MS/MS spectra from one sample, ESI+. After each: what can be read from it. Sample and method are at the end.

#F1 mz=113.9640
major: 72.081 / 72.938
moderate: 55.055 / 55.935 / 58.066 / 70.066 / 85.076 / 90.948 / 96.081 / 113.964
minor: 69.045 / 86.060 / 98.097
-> Likely iron adduct ion: FeC2H4NO+. A better scan would help confirm this. (p = 0.95). tR 4 s.

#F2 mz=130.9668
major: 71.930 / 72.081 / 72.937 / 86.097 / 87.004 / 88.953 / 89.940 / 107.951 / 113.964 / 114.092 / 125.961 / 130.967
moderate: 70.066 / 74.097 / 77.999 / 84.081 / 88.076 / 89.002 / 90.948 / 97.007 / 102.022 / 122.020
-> Likely iron adduct ion: FeC2H5NO2+. (p = 0.97). tR 5 s.

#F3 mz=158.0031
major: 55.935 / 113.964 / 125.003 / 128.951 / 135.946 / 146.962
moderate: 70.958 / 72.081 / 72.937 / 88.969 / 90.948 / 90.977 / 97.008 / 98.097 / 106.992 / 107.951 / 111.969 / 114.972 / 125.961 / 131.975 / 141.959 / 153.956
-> Reads as inorganic or metal-containing ion. (p = 0.80). tR 5 s.

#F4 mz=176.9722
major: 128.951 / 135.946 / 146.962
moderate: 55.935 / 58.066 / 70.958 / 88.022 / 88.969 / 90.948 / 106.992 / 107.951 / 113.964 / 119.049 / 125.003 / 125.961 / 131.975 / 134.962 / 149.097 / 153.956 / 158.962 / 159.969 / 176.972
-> Reads as inorganic or metal-containing ion. (p = 0.80). tR 6 s.

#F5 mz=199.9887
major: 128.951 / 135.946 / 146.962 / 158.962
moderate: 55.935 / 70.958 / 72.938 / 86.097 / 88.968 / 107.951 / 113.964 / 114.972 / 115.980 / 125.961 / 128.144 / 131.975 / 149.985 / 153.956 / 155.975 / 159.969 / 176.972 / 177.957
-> Reads as inorganic or metal-containing ion. (p = 0.80). tR 6 s.

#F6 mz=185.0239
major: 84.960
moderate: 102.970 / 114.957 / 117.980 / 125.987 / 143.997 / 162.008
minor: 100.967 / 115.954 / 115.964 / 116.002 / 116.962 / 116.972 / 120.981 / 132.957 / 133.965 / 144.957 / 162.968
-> Reads as inorganic or metal-containing ion. (p = 0.80). tR 13 s.

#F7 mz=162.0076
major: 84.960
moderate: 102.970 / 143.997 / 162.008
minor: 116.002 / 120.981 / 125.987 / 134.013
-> Reads as inorganic or metal-containing ion. (p = 0.80). tR 13 s.

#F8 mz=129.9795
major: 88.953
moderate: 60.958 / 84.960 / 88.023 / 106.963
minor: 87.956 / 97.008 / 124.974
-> Likely nickel adduct ion: NiC3H6NO+. (p = 0.91). tR 13 s.

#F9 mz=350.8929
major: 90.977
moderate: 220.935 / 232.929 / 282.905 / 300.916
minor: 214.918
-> Reads as inorganic or metal-containing ion. (p = 0.80). tR 14 s.

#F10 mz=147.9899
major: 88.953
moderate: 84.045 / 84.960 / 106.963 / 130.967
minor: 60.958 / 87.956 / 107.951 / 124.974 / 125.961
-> Reads as inorganic or metal-containing ion. (p = 0.80). tR 14 s.

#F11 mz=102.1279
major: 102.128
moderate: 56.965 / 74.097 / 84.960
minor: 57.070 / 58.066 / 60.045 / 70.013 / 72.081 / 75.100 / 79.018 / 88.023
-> Likely formula C6H15N ([M+H]+, ion C6H16N+). tR 14 s.

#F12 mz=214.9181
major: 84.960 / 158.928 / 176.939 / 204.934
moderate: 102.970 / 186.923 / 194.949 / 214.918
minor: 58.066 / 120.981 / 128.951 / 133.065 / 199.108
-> Reads as inorganic or metal-containing ion. (p = 0.80). tR 14 s.

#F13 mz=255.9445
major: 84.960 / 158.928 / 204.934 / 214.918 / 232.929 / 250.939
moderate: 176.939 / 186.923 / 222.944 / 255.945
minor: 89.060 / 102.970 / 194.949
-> Reads as inorganic or metal-containing ion. (p = 0.80). tR 15 s.

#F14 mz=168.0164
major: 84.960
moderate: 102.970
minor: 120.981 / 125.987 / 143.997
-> Reads as inorganic or metal-containing ion. (p = 0.80). tR 15 s.

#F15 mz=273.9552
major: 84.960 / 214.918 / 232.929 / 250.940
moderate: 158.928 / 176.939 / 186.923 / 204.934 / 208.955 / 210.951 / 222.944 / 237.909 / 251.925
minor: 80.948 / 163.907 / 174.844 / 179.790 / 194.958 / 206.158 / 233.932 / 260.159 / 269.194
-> Reads as inorganic or metal-containing ion. (p = 0.80). tR 16 s.

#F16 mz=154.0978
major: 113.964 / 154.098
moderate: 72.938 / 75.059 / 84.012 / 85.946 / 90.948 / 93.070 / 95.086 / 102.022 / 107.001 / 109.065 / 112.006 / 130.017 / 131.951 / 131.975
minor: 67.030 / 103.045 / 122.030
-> By mass alone: 109.065 C7H9O+, 95.086 C7H11+, 93.070 C7H9+, 67.030 C3H3N2+. No formula scored well. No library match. tR 16 s.

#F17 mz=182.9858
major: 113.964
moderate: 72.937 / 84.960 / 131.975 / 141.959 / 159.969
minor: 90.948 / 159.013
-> Reads as inorganic or metal-containing ion. (p = 0.80). tR 16 s.

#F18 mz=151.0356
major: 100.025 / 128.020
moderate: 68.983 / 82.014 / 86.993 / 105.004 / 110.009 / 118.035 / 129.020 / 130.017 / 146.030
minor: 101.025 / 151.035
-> Likely magnesium adduct ion: MgC5H7N2O2+. (p = 0.79). tR 17 s.

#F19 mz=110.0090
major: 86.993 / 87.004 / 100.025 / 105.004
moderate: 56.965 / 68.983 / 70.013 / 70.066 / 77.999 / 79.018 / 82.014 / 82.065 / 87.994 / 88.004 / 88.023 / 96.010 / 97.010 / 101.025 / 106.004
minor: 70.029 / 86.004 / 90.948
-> Likely magnesium adduct ion: MgC3H4NO2+. (p = 0.94). tR 17 s.

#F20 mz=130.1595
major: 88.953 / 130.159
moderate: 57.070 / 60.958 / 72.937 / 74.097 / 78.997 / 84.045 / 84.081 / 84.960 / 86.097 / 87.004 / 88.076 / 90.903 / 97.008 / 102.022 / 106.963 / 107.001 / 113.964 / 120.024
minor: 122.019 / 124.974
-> Best ion formula, uncertain: C8H20N+. A better scan would help confirm this. Some main peaks are unassigned, so the spectrum may be mixed. tR 17 s.

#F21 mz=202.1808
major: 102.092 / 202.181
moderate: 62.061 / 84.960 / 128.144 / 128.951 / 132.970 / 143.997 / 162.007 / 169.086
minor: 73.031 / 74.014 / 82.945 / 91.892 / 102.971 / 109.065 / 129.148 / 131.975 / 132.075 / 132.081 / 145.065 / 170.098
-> Tentatively 4-Hydroxy-1-(2-hydroxyethyl)-2,2,6,6-tetramethylpiperidine, CC1(C)CC(O)CC(C)(C)N1CCO or a related isomer (C11H23NO2, [M+H]+). (p = 0.59). tR 17 s.
Possible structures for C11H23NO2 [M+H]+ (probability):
  4-Hydroxy-1-(2-hydroxyethyl)-2,2,6,6-tetramethylpiperidine, CC1(C)CC(O)CC(C)(C)N1CCO, p=0.35
  something else, p=0.65
Peaks:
  202.181: C11H24NO2+ precursor
  128.144: C8H18N+ loss of C3H6O2
  109.065: C7H9O+ loss of C4H15NO
  102.092: C5H12NO+
  62.061: C2H8NO+

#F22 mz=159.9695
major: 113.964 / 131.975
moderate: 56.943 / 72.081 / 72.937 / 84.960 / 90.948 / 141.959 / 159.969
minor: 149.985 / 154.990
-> Reads as inorganic or metal-containing ion. (p = 0.80). tR 17 s.

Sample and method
Mass spectrometer: Q Exactive
Run type: blank
Project: U19 T1000 Serum Untargeted Metabolomics
